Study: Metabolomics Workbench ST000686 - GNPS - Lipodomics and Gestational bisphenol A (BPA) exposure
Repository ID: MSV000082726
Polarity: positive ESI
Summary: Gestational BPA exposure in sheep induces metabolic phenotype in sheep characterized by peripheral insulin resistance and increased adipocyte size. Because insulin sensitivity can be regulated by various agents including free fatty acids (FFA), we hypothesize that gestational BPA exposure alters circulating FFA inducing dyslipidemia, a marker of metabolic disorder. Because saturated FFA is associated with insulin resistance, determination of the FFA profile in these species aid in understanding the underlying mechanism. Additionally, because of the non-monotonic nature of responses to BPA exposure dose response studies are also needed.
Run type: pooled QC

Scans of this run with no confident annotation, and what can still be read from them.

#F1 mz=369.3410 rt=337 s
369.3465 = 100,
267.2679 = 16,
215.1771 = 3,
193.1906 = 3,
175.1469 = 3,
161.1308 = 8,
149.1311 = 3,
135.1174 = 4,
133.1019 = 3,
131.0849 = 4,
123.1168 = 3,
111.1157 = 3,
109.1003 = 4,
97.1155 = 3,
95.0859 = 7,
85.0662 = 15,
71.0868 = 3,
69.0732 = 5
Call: Low-mass fragments fit 135.1174 C10H15+, 133.1019 C10H13+, 131.0849 C10H11+, 123.1168 C9H15+, 111.1157 C8H15+, 109.1003 C8H13+, 95.0859 C7H11+. Formula: undetermined. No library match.

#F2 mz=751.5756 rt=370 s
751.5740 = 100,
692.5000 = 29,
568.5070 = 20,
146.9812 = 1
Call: Precursor loses C3H9N to 692.5000. C41H81N2NaO6P+; most likely C41H81N2O6P as [M+Na]+. No structure assigned. Likely class: Sphingolipids. (p = 0.82)

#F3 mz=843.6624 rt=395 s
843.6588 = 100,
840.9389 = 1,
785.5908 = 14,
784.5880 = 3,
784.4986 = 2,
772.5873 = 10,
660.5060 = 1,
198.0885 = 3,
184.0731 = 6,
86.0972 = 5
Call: Precursor loses C3H9N to 784.5880. Low-mass fragments fit 86.0972 C5H12N+. Formula: undetermined. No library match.

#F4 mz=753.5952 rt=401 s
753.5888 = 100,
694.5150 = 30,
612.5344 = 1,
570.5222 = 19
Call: Likely the lipid SM 36:1;O2 (C41H83N2O6P, [M+Na]+). (p = 0.90)

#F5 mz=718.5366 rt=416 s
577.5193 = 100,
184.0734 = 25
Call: Tentative composition C39H77NO8P+. Likely class: Glycerophospholipids. (p = 0.81)

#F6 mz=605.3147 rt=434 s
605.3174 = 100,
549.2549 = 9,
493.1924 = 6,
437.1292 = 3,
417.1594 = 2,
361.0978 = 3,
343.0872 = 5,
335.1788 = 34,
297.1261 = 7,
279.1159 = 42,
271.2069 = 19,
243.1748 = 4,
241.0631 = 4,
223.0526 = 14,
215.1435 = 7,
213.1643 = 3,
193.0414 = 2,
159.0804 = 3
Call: Likely Bis (2,4-di-tert-butylphenyl) pentaerythritol diphosphite, CC(C)(C)c1ccc(OP2OCC3(CO2)COP(Oc2ccc(C(C)(C)C)cc2C(C)(C)C)OC3)c(C(C)(C)C)c1 (C33H50O6P2, [M+H]+). Likely class: Benzene and substituted derivatives. (p = 0.78).
Chance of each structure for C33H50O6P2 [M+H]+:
- 78% Bis (2,4-di-tert-butylphenyl) pentaerythritol diphosphite, CC(C)(C)c1ccc(OP2OCC3(CO2)COP(Oc2ccc(C(C)(C)C)cc2C(C)(C)C)OC3)c(C(C)(C)C)c1
- 22% something else

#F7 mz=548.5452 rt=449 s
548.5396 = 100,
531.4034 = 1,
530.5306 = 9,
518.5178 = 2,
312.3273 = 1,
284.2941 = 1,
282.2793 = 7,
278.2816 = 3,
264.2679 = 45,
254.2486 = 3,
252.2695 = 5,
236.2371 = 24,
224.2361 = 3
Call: A weak lead: Cer 36:1;O2, C36H71NO3, [M+H-H2O]+. (p = 0.54)

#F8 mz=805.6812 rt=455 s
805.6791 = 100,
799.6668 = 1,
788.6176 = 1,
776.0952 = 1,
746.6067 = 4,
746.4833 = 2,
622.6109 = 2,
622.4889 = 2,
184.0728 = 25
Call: Precursor loses C3H9N to 746.6067. Tentative composition C45H94N2O7P+. (p = 0.59)

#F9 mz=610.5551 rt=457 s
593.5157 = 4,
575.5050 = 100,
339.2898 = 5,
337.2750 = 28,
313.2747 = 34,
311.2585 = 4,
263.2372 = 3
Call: Formula candidates: C41H72NO2+ (100% of fragment height). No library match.

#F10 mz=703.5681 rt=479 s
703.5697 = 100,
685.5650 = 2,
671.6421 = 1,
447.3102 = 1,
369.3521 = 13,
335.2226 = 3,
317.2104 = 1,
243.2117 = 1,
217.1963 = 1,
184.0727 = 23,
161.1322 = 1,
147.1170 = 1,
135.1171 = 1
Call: Low-mass fragments fit 161.1322 C12H17+. Formula candidates: C47H75O4+ (80% of fragment height). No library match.

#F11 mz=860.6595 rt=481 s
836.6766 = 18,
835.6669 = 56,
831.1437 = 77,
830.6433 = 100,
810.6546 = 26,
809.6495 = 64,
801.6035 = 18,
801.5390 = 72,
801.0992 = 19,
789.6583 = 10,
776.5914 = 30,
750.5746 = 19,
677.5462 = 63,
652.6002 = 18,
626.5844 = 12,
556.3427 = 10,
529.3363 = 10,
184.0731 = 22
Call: Precursor loses CH2O to 830.6433. Tentative composition C49H91NNaO9+. This ion alone may not settle the call. (p = 0.50)

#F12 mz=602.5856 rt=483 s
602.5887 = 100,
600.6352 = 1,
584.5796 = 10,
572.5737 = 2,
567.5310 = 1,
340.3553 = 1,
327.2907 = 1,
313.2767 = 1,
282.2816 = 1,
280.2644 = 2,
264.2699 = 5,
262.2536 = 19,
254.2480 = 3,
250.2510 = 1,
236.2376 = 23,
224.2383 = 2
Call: A weak lead: Cer 40:2;O2, C40H77NO3, [M+H-H2O]+. (p = 0.52)

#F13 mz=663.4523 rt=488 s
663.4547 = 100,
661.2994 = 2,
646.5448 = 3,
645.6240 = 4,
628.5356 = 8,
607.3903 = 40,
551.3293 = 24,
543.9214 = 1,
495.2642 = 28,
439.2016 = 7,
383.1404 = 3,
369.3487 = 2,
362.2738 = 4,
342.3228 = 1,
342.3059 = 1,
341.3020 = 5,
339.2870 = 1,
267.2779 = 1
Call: Precursor loses C4H8 to 607.3903. [M+H]+ of C42H63O4P; best candidate, uncertain: Tris(2,4-di-tert-butylphenyl)phosphate, CC(C)(C)c1ccc(OP(=O)(Oc2ccc(C(C)(C)C)cc2C(C)(C)C)Oc2ccc(C(C)(C)C)cc2C(C)(C)C)c(C(C)(C)C)c1. Likely class: Organic phosphoric acids and derivatives. (p = 0.60).
Chance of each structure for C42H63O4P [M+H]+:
- 60% Tris(2,4-di-tert-butylphenyl)phosphate, CC(C)(C)c1ccc(OP(=O)(Oc2ccc(C(C)(C)C)cc2C(C)(C)C)Oc2ccc(C(C)(C)C)cc2C(C)(C)C)c(C(C)(C)C)c1
- 4% tris(3,5-ditert-butylphenyl) phosphate, CC(C)(C)c1cc(OP(=O)(Oc2cc(C(C)(C)C)cc(C(C)(C)C)c2)Oc2cc(C(C)(C)C)cc(C(C)(C)C)c2)cc(C(C)(C)C)c1
- 36% something else

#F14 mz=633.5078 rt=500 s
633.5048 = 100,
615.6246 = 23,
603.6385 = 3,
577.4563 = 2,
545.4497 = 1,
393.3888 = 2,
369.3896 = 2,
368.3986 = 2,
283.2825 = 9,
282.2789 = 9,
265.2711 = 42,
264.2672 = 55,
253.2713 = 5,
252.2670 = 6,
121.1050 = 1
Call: The ion is C37H70NaO6+. This ion alone may not settle the call.

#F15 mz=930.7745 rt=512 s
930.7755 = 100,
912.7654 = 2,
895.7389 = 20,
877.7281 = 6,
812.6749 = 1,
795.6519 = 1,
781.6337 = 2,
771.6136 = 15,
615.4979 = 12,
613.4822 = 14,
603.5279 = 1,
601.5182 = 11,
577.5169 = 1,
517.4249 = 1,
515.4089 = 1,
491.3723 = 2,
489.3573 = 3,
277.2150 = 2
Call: C57H104NO8+; most likely C57H100O8 as [M+NH4]+. No structure assigned. Likely class: Glycerolipids. (p = 0.94)
